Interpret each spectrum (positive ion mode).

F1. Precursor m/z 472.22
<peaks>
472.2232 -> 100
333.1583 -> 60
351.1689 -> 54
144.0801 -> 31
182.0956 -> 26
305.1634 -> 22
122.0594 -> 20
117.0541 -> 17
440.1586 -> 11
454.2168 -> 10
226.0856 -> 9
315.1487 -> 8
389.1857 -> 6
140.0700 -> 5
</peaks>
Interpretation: Small ions: 144.0801 C10H10N+, 140.0700 C7H10NO2+, 122.0594 C7H8NO+, 117.0541 C5H9O3+. No confident formula. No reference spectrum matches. It comes off at 5.6 min.

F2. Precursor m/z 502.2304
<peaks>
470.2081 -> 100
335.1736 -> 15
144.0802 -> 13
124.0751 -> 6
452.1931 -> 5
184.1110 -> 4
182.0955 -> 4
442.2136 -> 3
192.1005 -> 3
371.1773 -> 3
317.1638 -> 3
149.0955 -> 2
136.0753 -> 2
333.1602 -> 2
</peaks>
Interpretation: Small ions: 144.0802 C10H10N+, 124.0751 C7H10NO+. No confident formula. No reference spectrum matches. It comes off at 5.6 min.

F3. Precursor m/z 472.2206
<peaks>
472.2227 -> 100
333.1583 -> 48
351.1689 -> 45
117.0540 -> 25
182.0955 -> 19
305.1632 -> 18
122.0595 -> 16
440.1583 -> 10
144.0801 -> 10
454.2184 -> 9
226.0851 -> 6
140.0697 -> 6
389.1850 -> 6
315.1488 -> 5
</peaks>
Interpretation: Small ions: 144.0801 C10H10N+, 140.0697 C7H10NO2+, 122.0595 C7H8NO+, 117.0540 C5H9O3+. No confident formula. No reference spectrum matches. It comes off at 5.6 min.

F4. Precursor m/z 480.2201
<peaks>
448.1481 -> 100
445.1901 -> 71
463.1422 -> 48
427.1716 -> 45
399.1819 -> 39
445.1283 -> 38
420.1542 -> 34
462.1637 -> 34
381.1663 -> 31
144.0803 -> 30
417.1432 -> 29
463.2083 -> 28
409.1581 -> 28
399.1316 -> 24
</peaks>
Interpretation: Small ions: 144.0803 C10H10N+. No confident formula. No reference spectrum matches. It comes off at 5.6 min.

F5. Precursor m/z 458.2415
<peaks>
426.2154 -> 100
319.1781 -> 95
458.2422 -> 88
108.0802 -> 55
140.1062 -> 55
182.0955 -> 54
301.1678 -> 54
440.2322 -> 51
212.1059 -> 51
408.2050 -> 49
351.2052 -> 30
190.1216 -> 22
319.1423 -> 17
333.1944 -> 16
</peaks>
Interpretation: Small ions: 140.1062 C8H14NO+, 108.0802 C7H10N+. No confident formula. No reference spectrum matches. It comes off at 5.7 min.

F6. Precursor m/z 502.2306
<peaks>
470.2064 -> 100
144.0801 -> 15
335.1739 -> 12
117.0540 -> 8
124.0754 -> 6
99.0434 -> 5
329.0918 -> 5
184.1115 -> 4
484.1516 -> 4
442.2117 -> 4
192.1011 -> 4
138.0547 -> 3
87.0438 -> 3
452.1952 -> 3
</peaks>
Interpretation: Small ions: 144.0801 C10H10N+, 124.0754 C7H10NO+, 117.0540 C5H9O3+, 99.0434 C5H7O2+. No confident formula. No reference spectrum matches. It comes off at 5.7 min.

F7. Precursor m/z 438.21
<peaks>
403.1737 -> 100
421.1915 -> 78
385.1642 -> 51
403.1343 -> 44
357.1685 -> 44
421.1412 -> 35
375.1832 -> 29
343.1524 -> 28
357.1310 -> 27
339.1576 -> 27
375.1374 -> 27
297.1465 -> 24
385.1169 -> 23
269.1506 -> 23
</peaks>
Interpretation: No confident formula. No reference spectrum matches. It comes off at 5.7 min.

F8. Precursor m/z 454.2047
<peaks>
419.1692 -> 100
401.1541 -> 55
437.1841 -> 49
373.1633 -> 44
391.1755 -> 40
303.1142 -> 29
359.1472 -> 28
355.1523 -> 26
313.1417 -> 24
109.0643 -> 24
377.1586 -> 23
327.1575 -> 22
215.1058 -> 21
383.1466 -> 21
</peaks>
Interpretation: Small ions: 109.0643 C7H9O+. No confident formula. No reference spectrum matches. It comes off at 5.8 min.

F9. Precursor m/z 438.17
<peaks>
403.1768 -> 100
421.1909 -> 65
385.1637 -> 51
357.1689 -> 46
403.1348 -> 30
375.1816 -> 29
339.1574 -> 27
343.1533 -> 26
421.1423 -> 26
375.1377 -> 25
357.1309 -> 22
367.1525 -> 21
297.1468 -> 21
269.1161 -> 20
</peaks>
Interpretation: No confident formula. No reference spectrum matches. It comes off at 5.6 min.

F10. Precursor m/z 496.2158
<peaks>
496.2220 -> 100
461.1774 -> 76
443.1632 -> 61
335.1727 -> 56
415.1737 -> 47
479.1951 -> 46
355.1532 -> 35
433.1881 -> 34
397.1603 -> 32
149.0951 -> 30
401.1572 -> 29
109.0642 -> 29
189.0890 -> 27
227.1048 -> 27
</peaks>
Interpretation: Small ions: 149.0951 C10H13O+, 109.0642 C7H9O+. No confident formula. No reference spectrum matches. It comes off at 5.6 min.

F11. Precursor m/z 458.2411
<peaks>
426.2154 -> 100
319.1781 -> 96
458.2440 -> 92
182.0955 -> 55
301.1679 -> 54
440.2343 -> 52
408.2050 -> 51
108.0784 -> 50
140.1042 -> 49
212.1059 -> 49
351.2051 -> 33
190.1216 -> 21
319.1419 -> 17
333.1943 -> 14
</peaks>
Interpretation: No confident formula. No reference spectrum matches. It comes off at 5.7 min.

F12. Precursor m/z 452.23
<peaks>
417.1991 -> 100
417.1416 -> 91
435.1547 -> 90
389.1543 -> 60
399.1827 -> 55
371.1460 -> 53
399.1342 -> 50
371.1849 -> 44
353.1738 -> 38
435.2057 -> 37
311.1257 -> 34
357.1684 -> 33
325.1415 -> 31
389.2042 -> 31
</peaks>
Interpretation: No confident formula. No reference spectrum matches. It comes off at 5.8 min.

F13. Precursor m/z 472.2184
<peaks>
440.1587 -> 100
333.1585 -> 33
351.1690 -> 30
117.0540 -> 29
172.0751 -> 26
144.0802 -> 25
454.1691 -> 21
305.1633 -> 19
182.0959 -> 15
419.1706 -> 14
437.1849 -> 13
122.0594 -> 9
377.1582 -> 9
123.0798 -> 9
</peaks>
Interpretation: Small ions: 144.0802 C10H10N+, 123.0798 C8H11O+, 122.0594 C7H8NO+, 117.0540 C5H9O3+. No confident formula. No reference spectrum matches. It comes off at 5.7 min.

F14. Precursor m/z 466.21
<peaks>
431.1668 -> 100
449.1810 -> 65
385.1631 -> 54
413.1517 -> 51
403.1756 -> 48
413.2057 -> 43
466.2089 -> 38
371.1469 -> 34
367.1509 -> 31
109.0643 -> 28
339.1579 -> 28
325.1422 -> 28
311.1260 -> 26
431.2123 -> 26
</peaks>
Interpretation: Small ions: 109.0643 C7H9O+. No confident formula. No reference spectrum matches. It comes off at 5.6 min.

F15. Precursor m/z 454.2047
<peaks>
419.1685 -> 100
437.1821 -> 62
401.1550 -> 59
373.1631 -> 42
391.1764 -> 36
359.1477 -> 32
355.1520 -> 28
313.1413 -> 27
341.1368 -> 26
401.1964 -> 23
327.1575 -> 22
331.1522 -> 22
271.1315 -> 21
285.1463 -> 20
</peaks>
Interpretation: No confident formula. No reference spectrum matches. It comes off at 5.7 min.

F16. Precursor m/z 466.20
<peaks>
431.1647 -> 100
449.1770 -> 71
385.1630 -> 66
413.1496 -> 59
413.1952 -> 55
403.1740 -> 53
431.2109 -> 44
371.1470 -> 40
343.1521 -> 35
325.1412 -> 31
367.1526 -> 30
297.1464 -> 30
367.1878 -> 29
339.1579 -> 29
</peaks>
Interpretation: Reads as calcium adduct ion (CaC18H38N2O7S+). (p = 0.58). It comes off at 5.8 min.

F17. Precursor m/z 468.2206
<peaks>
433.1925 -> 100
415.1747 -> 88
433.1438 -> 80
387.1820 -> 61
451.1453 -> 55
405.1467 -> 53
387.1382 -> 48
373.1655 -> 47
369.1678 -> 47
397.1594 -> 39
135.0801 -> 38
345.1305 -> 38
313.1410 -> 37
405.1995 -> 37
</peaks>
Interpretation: Small ions: 135.0801 C9H11O+. No confident formula. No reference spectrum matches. It comes off at 5.6 min.

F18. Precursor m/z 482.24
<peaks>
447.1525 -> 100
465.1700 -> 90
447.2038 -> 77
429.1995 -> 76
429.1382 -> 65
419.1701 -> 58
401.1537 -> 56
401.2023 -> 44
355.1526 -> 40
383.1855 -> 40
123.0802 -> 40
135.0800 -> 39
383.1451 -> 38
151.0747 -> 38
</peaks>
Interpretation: Small ions: 151.0747 C9H11O2+, 135.0800 C9H11O+, 123.0802 C8H11O+. No confident formula. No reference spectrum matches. It comes off at 5.7 min.

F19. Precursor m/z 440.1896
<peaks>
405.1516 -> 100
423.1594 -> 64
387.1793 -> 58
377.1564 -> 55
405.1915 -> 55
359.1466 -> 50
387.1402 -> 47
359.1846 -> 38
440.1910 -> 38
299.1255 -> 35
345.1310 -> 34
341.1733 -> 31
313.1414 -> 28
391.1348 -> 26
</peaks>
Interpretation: No confident formula. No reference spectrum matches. It comes off at 5.8 min.

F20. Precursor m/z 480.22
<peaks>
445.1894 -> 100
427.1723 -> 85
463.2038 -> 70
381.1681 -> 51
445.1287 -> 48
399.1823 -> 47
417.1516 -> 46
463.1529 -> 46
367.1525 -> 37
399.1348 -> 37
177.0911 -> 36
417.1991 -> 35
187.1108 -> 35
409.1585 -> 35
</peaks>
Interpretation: No confident formula. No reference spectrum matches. It comes off at 5.7 min.

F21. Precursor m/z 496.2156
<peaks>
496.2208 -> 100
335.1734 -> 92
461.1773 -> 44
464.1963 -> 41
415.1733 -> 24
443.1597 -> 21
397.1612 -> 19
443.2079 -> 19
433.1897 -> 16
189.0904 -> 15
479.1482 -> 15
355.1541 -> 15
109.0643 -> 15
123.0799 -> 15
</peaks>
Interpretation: Small ions: 123.0799 C8H11O+, 109.0643 C7H9O+. No confident formula. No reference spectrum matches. It comes off at 5.7 min.

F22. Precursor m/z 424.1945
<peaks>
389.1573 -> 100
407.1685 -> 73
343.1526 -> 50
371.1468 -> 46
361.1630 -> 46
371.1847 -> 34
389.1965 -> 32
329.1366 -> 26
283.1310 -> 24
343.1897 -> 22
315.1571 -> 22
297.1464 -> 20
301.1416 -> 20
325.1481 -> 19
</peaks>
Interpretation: No confident formula. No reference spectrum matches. It comes off at 5.7 min.

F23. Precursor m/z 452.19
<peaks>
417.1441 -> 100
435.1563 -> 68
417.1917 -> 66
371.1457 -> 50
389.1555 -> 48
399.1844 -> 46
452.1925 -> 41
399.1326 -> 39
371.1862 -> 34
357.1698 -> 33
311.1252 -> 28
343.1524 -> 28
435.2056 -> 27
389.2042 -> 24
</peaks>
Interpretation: No confident formula. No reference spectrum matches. It comes off at 5.8 min.

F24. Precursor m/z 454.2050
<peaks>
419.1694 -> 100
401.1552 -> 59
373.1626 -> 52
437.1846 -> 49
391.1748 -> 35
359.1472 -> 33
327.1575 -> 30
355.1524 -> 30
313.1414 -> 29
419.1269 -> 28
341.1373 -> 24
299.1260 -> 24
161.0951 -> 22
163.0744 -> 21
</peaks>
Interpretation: Small ions: 161.0951 C11H13O+. No confident formula. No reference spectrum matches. It comes off at 5.6 min.

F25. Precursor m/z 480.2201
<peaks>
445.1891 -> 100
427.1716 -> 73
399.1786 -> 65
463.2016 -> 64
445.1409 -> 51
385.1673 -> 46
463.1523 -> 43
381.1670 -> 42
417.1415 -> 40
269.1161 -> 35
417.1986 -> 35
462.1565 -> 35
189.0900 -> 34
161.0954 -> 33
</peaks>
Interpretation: No confident formula. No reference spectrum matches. It comes off at 5.8 min.

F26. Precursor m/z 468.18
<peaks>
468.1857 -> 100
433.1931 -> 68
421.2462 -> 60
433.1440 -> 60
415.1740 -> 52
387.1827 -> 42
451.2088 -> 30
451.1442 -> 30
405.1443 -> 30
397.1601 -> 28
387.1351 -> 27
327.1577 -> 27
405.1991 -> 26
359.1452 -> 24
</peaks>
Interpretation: Reads as calcium adduct ion (CaC17H36N2O8S+). (p = 0.57). It comes off at 5.8 min.

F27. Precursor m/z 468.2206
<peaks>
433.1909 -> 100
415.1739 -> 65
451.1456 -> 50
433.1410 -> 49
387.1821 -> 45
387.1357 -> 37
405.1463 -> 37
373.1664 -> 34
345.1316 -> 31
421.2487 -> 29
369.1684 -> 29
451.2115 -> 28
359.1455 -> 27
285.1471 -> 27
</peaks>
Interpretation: No confident formula. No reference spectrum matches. It comes off at 5.7 min.

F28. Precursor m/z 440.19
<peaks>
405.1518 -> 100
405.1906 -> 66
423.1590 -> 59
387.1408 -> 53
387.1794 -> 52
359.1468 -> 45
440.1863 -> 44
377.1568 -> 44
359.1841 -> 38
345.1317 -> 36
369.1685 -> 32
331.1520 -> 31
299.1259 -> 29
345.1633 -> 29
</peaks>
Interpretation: No confident formula. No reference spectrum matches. It comes off at 5.7 min.

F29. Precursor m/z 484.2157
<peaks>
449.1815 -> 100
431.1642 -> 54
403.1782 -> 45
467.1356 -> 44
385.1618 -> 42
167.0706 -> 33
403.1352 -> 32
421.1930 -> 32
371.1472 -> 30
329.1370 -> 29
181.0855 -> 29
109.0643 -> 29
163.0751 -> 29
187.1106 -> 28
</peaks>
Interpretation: Small ions: 109.0643 C7H9O+. No confident formula. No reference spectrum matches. It comes off at 5.7 min.

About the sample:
Source given for the study: environmental samples
Acquired on: Q Exactive
Setting: Amazon rain-forest soil
Extract: solid phase extraction (PPL), methanol
Method: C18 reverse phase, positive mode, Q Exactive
Material: soil dissolved organic matter
Study: Soil DOM
Tags: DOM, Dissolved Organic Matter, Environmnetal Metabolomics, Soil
